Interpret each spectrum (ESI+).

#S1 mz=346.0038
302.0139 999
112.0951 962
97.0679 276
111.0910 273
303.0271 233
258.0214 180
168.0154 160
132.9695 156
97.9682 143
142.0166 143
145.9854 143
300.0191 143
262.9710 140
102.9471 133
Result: Neutral losses: CO2 to 302.0139. Low-mass fragments fit 111.0910 C6H11N2+. No formula scored well. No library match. Retention time: 2.9 min.

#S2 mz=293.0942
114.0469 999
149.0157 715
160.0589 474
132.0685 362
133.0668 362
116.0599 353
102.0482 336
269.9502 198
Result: The ion is C10H17N2O8+. This scan alone may not settle the call. Retention time: 3.6 min.

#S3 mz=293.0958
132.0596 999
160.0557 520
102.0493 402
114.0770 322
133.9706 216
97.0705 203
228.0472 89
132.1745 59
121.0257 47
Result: The ion is C10H17N2O8+. This scan alone may not settle the call. Much of the strong signal is not assigned to this ion. Retention time: 2.5 min.

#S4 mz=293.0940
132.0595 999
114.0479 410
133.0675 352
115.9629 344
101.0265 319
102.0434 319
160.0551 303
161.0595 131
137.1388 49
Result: The ion is C10H17N2O8+. This scan alone may not settle the call. Much of the strong signal is not assigned to this ion. Retention time: 3.7 min.

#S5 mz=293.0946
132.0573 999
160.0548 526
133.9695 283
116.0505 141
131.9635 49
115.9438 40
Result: Tentative composition C10H17N2O8+. This scan alone may not settle the call. Retention time: 3.6 min.

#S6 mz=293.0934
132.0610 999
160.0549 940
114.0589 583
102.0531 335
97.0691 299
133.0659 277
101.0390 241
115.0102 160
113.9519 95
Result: Tentative composition C10H17N2O8+. This scan alone may not settle the call. Much of the strong signal is not assigned to this ion. Retention time: 2.7 min.

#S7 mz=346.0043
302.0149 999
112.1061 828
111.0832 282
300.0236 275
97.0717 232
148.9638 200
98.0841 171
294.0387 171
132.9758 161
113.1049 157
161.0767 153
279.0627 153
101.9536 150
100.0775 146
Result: Neutral losses: CO2 to 302.0149. No formula scored well. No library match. Retention time: 3.1 min.

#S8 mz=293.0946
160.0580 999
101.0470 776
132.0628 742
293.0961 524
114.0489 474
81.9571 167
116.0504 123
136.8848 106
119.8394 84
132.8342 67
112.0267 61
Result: The ion is C10H17N2O8+. This scan alone may not settle the call. Retention time: 3.8 min.

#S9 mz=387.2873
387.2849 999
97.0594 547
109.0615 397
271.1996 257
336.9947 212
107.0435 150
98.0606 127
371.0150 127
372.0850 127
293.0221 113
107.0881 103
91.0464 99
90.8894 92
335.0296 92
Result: Tentative composition C25H39O3+. Much of the strong signal is not assigned to this ion. Retention time: 3.3 min.

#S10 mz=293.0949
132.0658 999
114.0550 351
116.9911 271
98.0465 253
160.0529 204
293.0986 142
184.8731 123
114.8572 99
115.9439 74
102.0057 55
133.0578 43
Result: Tentative composition C10H17N2O8+. This scan alone may not settle the call. Retention time: 2.8 min.

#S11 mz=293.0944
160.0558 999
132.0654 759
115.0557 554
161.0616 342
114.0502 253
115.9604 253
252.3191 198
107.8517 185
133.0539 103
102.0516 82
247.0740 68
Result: Tentatively EDTA, O=C(O)CN(CCN(CC(=O)O)CC(=O)O)CC(=O)O (C10H16N2O8, [M+H]+). Much of the strong signal is not assigned to this ion. Retention time: 4.0 min.

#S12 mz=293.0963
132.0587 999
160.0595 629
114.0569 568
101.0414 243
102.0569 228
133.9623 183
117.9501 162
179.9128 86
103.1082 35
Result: The ion is C10H17N2O8+. This scan alone may not settle the call. Much of the strong signal is not assigned to this ion. Retention time: 3.5 min.

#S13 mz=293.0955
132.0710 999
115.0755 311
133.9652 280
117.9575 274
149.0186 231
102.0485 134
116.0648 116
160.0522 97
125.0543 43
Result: The ion is C10H17N2O8+. This scan alone may not settle the call. Much of the strong signal is not assigned to this ion. Retention time: 3.3 min.

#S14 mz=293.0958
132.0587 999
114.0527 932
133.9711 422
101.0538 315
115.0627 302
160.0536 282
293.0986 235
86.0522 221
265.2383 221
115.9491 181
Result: The ion is C10H17N2O8+. This scan alone may not settle the call. Much of the strong signal is not assigned to this ion. Retention time: 3.6 min.

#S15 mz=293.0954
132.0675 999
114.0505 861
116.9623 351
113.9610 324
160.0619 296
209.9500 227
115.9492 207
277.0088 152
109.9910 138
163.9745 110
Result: Tentatively EDTA, O=C(O)CN(CCN(CC(=O)O)CC(=O)O)CC(=O)O (C10H16N2O8, [M+H]+). Much of the strong signal is not assigned to this ion. Retention time: 3.9 min.

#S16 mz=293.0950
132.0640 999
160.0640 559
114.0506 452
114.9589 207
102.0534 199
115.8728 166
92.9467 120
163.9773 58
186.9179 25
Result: Tentative composition C10H17N2O8+. This scan alone may not settle the call. Retention time: 2.6 min.

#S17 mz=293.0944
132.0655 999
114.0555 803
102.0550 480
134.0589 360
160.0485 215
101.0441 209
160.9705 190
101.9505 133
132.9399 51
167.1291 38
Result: Tentatively EDTA, O=C(O)CN(CCN(CC(=O)O)CC(=O)O)CC(=O)O (C10H16N2O8, [M+H]+). Likely class: Carboxylic acids and derivatives. Retention time: 2.6 min.
Peak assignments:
- 102.0550 = C4H8NO2+
- 132.0655 = C5H10NO3+
- 134.0589 = C8H8NO+
- 160.9705 = C4HO7+
Chance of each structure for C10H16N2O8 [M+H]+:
- 0.61 EDTA, O=C(O)CN(CCN(CC(=O)O)CC(=O)O)CC(=O)O
- 0.07 O=C(O)CN(C=C(O)O)CCN(CC(=O)O)CC(=O)O
- 0.32 other

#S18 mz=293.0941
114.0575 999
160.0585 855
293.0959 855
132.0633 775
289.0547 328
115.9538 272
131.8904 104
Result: The ion is C10H17N2O8+. This scan alone may not settle the call. Retention time: 3.1 min.

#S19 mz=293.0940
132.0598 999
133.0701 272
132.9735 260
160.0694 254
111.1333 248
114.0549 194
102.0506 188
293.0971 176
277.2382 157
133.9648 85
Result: Tentative composition C10H17N2O8+. Much of the strong signal is not assigned to this ion. Retention time: 3.5 min.

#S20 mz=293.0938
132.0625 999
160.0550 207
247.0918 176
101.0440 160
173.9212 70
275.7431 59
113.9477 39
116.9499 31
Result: Tentatively EDTA, O=C(O)CN(CCN(CC(=O)O)CC(=O)O)CC(=O)O (C10H16N2O8, [M+H]+). Retention time: 2.8 min.

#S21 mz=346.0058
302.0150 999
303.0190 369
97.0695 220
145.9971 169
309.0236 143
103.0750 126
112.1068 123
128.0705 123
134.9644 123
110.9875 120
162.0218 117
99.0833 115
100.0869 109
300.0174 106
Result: Low-mass fragments fit 128.0705 C6H10NO2+, 103.0750 C5H11O2+. No formula scored well. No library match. Retention time: 2.9 min.

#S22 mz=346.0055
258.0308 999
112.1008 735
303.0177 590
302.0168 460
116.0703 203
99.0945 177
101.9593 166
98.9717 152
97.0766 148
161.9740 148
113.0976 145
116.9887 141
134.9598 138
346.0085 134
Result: Neutral losses: CO2 to 302.0168. Low-mass fragments fit 116.0703 C5H10NO2+. No formula scored well. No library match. Retention time: 2.9 min.

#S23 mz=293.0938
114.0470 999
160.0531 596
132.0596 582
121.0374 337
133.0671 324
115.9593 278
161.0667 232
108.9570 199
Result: The ion is C10H17N2O8+. This scan alone may not settle the call. Retention time: 3.9 min.

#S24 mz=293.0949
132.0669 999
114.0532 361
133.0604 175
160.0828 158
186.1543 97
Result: Tentatively EDTA, O=C(O)CN(CCN(CC(=O)O)CC(=O)O)CC(=O)O (C10H16N2O8, [M+H]+). Likely class: Carboxylic acids and derivatives. Retention time: 3.8 min.
Peak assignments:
- 132.0669 = C8H8N2+•
- 133.0604 = C4H9N2O3+
Chance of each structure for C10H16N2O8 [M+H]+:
- 0.68 EDTA, O=C(O)CN(CCN(CC(=O)O)CC(=O)O)CC(=O)O
- 0.04 O=C(O)CN(C=C(O)O)CCN(CC(=O)O)CC(=O)O
- 0.03 O=COCN(CCN(CC(=O)O)CC(=O)O)CC(=O)O
- 0.25 other

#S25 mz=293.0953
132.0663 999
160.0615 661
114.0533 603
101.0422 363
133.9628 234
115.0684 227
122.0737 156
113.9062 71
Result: The ion is C10H17N2O8+. This scan alone may not settle the call. Retention time: 3.9 min.

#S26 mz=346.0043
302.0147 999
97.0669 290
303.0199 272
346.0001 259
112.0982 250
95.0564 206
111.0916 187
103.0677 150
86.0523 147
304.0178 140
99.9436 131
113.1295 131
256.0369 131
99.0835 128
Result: Neutral losses: CO2 to 302.0147. Low-mass fragments fit 111.0916 C6H11N2+. No formula scored well. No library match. Retention time: 3.4 min.

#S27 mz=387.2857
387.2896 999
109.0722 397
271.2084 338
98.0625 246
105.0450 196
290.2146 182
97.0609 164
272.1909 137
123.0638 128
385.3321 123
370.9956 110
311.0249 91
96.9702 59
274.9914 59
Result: Tentative composition C25H39O3+. Much of the strong signal is not assigned to this ion. Retention time: 2.8 min.

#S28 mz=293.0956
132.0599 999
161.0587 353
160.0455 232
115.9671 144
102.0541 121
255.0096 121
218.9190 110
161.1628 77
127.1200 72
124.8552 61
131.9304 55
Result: Tentative composition C10H17N2O8+. Much of the strong signal is not assigned to this ion. Retention time: 3.2 min.

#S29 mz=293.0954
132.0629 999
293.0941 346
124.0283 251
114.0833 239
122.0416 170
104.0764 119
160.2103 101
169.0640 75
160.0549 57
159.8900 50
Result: The ion is C10H17N2O8+. Retention time: 3.5 min.

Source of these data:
MS platform: micrOTOF-Q II
Run type: blank
Study: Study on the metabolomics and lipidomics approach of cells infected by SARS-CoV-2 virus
